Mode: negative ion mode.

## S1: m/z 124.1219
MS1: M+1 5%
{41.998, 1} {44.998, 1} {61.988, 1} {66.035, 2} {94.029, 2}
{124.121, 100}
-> Reads as inorganic or metal-containing ion. A better scan would help confirm this. tR 7.2 min. CE 35.

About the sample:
Organism or sample type: Homo sapiens
Mass spectrometer: Thermo Orbitrap Fusion Lumos Tribrid
Preparation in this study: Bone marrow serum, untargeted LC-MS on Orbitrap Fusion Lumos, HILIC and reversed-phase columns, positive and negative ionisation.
Method: HILIC negative
Material: bone marrow serum
Treatment: CD19 CAR T cell therapy
Clinical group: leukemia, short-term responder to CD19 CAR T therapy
Time: day 28 after CAR T infusion
Title: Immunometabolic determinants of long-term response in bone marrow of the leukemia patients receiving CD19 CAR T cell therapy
